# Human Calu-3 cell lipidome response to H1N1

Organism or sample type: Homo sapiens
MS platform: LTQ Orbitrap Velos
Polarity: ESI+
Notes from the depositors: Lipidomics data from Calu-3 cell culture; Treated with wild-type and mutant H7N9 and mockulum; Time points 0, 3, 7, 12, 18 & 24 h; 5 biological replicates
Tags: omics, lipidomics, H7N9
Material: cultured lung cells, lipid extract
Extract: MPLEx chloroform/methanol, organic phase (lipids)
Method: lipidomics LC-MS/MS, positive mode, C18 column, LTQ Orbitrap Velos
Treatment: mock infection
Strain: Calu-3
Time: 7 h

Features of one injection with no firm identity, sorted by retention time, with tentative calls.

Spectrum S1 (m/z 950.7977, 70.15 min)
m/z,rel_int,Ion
933.896,100,
932.805,21,
932.028,11,
894.984,6,
891.612,6,
890.484,10,
679.761,6,
653.613,5,
651.632,32,C45H81NO+•
650.523,19,
649.527,9,
628.629,8,
625.476,4,
605.624,73,C41H81O2+
604.566,95,C39H74NO3+
603.591,41,
602.718,19,
601.689,9,
546.390,5,C29H57NO6P+
312.181,4,
311.245,9,
294.108,6,
Interpretation: Best ion formula, uncertain: C57H109NO7P+. A better scan would help confirm this. Confidence 0.66.

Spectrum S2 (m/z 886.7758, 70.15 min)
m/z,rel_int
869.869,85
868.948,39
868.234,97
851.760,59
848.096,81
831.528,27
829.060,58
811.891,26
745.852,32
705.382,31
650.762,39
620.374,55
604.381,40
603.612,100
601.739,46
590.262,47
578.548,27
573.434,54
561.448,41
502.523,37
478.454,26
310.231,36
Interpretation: Best ion formula, uncertain: C56H102NO6+. The selected precursor is its M+2 isotope peak.

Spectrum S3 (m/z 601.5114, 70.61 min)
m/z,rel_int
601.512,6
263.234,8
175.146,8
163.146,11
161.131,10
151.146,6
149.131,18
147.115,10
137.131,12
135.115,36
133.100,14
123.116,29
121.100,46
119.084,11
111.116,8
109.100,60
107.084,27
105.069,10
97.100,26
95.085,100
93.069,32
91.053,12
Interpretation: Low-mass fragments fit 93.069 C7H9+, 91.053 C7H7+. Formula: undetermined. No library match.

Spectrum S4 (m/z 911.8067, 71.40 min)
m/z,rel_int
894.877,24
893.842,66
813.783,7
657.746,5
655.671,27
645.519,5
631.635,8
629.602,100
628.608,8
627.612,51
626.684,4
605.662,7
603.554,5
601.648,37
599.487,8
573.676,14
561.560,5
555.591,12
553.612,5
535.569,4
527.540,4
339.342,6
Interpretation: Best ion formula, uncertain: C59H107O6+. A better scan would help confirm this.

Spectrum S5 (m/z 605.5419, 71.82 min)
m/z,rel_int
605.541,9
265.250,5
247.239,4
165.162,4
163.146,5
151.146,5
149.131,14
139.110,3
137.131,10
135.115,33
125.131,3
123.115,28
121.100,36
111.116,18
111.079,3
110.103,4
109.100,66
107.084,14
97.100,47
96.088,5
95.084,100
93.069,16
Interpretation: Best ion formula, uncertain: C39H71O4+. The selected precursor is its M+2 isotope peak.

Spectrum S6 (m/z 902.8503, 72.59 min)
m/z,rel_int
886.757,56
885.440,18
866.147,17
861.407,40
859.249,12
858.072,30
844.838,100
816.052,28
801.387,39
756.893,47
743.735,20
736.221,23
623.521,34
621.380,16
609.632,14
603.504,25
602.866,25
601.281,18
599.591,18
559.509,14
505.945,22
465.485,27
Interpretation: Best ion formula, uncertain: C58H112NO5+. This ion alone may not settle the call. Some main peaks are unassigned, so the spectrum may be mixed.

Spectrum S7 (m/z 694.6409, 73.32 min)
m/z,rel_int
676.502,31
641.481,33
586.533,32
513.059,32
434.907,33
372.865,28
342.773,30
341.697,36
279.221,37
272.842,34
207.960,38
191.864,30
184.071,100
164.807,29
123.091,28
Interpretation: Likely inorganic or metal-containing ion. Confidence 0.65.

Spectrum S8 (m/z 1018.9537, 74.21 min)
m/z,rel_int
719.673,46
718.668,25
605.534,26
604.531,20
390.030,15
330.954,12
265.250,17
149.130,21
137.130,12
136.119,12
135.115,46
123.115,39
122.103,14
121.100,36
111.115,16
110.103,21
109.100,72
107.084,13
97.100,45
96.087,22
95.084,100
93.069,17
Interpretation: Formula: undetermined. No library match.

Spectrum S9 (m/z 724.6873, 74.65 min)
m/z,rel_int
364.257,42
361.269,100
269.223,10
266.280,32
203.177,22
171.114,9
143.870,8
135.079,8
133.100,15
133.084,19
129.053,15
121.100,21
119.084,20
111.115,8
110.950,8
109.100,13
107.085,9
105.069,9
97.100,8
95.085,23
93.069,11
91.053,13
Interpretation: Low-mass fragments fit 105.069 C8H9+, 91.053 C7H7+. Formula: undetermined. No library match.

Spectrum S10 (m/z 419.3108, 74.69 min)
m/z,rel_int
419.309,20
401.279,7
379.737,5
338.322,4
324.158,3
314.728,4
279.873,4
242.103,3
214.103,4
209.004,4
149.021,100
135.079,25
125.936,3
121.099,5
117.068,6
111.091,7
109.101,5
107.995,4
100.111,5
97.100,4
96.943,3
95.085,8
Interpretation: Low-mass fragments fit 109.101 C8H13+, 95.085 C7H11+. Formula: undetermined. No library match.

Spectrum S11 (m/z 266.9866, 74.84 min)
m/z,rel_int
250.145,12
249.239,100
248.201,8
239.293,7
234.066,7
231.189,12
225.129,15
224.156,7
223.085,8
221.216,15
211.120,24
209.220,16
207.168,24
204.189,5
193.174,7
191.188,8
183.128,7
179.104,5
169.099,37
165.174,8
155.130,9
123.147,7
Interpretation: Likely inorganic or metal-containing ion. A better scan would help confirm this. Confidence 0.78.

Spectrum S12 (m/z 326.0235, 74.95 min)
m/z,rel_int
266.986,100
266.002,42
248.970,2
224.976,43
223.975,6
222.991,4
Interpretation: Likely inorganic or metal-containing ion. Confidence 0.80.

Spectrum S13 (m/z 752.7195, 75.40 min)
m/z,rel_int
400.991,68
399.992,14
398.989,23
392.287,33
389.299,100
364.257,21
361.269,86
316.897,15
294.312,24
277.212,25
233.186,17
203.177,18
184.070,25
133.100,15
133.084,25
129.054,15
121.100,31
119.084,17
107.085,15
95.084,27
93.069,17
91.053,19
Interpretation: Low-mass fragments fit 133.100 C10H13+, 107.085 C8H11+. Formula: undetermined. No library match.

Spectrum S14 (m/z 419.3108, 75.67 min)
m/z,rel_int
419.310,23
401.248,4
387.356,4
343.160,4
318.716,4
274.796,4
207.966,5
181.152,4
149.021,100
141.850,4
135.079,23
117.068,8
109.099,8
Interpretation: Best ion formula, uncertain: C18H35N12+. A better scan would help confirm this.

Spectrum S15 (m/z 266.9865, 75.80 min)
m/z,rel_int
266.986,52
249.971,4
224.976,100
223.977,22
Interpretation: Likely inorganic or metal-containing ion. Confidence 0.80.

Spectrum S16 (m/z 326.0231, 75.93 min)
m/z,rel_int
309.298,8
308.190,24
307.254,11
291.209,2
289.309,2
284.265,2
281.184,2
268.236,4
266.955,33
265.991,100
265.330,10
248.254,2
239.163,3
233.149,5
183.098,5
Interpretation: Likely inorganic or metal-containing ion. A better scan would help confirm this. Confidence 0.78.

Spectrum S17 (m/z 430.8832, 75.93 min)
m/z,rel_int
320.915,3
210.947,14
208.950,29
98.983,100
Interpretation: Likely inorganic or metal-containing ion. Confidence 0.80.

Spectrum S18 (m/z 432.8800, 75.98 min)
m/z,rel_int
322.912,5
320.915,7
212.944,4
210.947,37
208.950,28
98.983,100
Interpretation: Likely inorganic or metal-containing ion. Confidence 0.80.

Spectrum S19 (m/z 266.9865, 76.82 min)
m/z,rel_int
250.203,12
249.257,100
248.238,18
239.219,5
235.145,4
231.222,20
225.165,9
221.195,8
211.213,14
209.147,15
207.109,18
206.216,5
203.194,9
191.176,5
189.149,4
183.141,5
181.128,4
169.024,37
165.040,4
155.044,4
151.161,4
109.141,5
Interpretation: Likely inorganic or metal-containing ion. A better scan would help confirm this. Confidence 0.78.

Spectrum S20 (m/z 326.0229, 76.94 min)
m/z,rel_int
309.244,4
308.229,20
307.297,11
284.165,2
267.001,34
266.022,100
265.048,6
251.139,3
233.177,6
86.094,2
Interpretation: Likely inorganic or metal-containing ion. A better scan would help confirm this. Confidence 0.78.

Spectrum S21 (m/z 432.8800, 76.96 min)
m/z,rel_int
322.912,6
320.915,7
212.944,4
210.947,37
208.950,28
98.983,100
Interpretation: Likely inorganic or metal-containing ion. Confidence 0.80.

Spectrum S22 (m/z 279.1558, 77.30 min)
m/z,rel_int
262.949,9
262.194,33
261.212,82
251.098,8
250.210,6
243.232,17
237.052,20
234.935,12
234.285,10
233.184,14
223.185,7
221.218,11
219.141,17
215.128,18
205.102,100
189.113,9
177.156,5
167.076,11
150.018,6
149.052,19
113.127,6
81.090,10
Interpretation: Best ion formula, uncertain: C14H24NaO4+. A better scan would help confirm this. Some main peaks are unassigned, so the spectrum may be mixed.
